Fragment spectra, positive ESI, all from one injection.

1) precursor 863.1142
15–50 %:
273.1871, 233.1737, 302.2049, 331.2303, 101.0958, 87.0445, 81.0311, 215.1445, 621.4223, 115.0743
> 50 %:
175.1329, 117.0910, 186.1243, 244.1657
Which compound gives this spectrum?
By mass alone: 117.0910 C6H13O2+, 87.0445 C4H7O2+. RT 9.1 min.

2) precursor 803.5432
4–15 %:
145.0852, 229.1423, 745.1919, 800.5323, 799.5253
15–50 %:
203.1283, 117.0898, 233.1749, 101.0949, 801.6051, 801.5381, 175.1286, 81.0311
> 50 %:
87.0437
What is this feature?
Best ion formula, uncertain: C48H76NaO8+. A better scan would help confirm this. RT 9.1 min.
Annotated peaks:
  81.0311 C3H6NaO+
  87.0437 C4H7O2+
  145.0852 C7H13O3+
  203.1283 C10H19O4+
  229.1423 C12H21O4+
  233.1749 C12H25O4+

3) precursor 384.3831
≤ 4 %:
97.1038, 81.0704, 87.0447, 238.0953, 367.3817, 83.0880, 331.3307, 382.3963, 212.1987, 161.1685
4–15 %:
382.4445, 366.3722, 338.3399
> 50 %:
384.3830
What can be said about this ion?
Ion formula C24H50NO2+; adduct and structure open. RT 8.9 min.

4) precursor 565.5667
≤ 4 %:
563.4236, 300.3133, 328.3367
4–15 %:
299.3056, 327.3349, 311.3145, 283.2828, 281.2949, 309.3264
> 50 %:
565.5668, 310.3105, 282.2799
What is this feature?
Likely N-[2-(hexadecanoylamino)ethyl]octadecanamide, CCCCCCCCCCCCCCCCCC(=O)NCCNC(=O)CCCCCCCCCCCCCCC or a close isomer (C36H72N2O2, [M+H]+). Class: Fatty Acyls. RT 9.0 min.
Annotated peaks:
  281.2949 C18H37N2+
  282.2799 C18H36NO+
  299.3056 C18H39N2O+
  309.3264 C20H41N2+
  310.3105 C20H40NO+
  327.3349 C20H43N2O+
  565.5668 C36H73N2O2+ (precursor)
Chance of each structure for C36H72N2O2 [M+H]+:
  N-[2-(hexadecanoylamino)ethyl]octadecanamide, CCCCCCCCCCCCCCCCCC(=O)NCCNC(=O)CCCCCCCCCCCCCCC: 0.73
  something else: 0.27

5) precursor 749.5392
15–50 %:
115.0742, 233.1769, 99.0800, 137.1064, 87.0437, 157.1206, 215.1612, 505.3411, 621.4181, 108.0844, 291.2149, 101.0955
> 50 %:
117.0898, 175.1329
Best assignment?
By mass alone: 137.1064 C8H13N2+, 87.0437 C4H7O2+. RT 9.2 min.

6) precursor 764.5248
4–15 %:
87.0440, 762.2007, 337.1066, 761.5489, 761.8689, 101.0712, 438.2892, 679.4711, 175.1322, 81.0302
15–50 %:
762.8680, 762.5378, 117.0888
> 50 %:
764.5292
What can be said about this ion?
By mass alone: 101.0712 C4H9N2O+, 87.0440 C4H7O2+. RT 9.1 min.

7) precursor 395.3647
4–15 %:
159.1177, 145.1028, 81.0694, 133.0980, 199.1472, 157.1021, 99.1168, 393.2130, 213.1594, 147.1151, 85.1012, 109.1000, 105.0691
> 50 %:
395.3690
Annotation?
Best ion formula, uncertain: C29H47+. A better scan would help confirm this. RT 9.3 min.

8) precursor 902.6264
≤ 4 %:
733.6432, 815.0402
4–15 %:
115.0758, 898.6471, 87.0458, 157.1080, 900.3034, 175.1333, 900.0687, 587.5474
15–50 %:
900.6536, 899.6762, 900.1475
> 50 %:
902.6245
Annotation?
By mass alone: 157.1080 C6H13N4O+, 115.0758 C6H11O2+. RT 9.3 min.

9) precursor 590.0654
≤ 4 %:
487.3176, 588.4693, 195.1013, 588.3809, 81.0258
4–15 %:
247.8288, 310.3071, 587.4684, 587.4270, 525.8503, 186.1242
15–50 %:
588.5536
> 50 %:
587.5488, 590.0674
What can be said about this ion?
Likely inorganic or metal-containing ion. A better scan would help confirm this. RT 9.1 min.

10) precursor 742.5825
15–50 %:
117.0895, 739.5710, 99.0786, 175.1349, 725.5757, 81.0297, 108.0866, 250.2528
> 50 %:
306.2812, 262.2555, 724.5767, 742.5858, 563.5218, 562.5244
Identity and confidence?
Ion formula C42H80NO9+; adduct and structure open. A better scan would help confirm this. RT 9.1 min.

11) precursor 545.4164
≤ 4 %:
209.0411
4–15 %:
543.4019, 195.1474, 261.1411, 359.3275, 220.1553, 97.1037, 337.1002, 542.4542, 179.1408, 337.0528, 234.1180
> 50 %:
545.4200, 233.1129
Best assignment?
Best ion formula, uncertain: C34H57O5+. A better scan would help confirm this. RT 9.2 min.

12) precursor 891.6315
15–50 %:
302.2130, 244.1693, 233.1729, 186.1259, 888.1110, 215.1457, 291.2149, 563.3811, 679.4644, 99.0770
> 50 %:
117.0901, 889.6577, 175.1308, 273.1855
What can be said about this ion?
Not annotated. RT 9.3 min.

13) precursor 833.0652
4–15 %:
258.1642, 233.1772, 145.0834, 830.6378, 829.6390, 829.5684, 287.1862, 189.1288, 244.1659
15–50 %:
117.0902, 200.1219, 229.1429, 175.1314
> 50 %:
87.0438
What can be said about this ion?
By mass alone: 87.0438 C4H7O2+. RT 9.2 min.

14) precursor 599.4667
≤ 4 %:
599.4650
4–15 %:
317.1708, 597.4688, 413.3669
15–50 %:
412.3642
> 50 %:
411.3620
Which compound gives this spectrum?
C38H63O5+; most likely C38H62O5 as [M+H]+. No structure assigned. RT 9.2 min.
Annotated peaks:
  411.3620 C29H47O+ (C9H16O4 lost)
  599.4650 C38H63O5+ (precursor)
Chance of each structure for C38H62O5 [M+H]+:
  CCC(CCC(C)C1CCC2C3C(=O)C=C4CC(OC(=O)CCCCCCCC(=O)O)CCC4(C)C3CCC12C)C(C)C (in silico): 0.15
  something else: 0.85

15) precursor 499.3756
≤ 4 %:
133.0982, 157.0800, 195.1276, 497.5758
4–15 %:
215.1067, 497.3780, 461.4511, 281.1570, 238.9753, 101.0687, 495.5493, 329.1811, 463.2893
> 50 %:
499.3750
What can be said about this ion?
Best ion formula, uncertain: C30H52NaO4+. A better scan would help confirm this. RT 9.2 min.

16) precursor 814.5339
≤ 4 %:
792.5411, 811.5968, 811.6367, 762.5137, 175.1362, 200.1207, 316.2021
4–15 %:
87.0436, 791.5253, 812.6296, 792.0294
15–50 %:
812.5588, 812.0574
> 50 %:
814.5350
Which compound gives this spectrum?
By mass alone: 87.0436 C4H7O2+. RT 9.0 min.

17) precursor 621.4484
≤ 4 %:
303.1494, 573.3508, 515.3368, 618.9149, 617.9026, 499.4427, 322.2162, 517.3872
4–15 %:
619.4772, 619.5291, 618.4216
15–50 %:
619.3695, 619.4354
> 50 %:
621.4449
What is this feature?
Best ion formula, uncertain: C38H62NaO5+. Another ion of the same compound would help confirm this. RT 9.2 min.

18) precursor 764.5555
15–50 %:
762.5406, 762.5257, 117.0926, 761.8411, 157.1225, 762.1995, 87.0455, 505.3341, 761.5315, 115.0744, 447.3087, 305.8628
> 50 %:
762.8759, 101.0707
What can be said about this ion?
Best ion formula, uncertain: C42H80NNaO7P+. Another ion of the same compound would help confirm this. RT 9.1 min.

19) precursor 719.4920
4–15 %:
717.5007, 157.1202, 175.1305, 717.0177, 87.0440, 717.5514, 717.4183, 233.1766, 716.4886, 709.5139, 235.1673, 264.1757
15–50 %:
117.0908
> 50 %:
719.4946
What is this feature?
By mass alone: 87.0440 C4H7O2+. RT 8.9 min.

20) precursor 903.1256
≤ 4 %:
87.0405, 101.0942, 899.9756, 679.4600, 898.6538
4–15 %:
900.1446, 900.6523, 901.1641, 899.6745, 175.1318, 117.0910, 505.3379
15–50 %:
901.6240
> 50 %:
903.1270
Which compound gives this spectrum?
By mass alone: 117.0910 C6H13O2+. RT 9.3 min.

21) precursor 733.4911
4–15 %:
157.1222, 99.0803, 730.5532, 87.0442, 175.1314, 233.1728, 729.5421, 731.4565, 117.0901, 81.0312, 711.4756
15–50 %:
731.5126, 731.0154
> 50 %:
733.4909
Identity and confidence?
By mass alone: 157.1222 C9H17O2+, 87.0442 C4H7O2+. RT 9.1 min.

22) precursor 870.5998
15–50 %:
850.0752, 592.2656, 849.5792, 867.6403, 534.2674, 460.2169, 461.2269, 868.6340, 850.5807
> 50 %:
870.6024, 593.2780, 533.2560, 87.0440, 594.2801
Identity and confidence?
By mass alone: 87.0440 C4H7O2+. RT 9.4 min.

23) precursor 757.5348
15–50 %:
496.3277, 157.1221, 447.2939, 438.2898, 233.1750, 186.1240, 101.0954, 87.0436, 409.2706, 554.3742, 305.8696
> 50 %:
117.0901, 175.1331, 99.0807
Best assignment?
By mass alone: 99.0807 C6H11O+, 87.0436 C4H7O2+. RT 9.2 min.

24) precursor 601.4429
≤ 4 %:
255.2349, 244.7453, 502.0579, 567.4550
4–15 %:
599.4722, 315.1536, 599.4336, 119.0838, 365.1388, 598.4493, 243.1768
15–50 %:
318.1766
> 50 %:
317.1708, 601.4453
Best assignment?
Best ion formula, uncertain: C37H61O6+. A better scan would help confirm this. Some main peaks are unassigned, so the spectrum may be mixed. RT 9.1 min.

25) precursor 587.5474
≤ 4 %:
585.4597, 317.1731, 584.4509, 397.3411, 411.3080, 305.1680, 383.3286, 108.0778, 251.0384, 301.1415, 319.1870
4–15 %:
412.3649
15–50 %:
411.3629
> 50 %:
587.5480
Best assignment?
Best ion formula, uncertain: C36H72N2NaO2+. Another ion of the same compound would help confirm this. RT 9.0 min.

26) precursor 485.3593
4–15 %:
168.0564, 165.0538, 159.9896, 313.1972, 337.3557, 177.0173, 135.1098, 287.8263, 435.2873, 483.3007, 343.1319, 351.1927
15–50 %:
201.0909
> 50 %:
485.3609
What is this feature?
Best ion formula, uncertain: C31H49O4+. A better scan would help confirm this. RT 9.0 min.

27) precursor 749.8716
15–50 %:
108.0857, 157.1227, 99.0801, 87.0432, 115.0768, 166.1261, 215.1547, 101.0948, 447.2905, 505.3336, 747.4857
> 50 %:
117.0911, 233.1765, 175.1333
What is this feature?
By mass alone: 157.1227 C9H17O2+, 117.0911 C6H13O2+, 87.0432 C4H7O2+. RT 9.3 min.

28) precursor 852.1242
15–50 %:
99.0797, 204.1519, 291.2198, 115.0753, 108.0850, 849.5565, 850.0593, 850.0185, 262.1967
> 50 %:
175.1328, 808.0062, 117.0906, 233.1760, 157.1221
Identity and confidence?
By mass alone: 115.0753 C6H11O2+. RT 9.1 min.

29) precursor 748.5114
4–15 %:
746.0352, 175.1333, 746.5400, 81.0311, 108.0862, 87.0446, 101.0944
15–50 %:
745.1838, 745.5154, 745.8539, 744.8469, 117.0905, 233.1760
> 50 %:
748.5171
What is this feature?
By mass alone: 87.0446 C4H7O2+. RT 9.1 min.

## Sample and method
Species: Homo sapiens
MS platform: maXis
Preparation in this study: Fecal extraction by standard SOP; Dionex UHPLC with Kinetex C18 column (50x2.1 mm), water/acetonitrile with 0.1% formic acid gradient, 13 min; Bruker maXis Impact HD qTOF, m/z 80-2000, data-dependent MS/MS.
Sample metadata: material: feces
Data set: Danone fermentation study
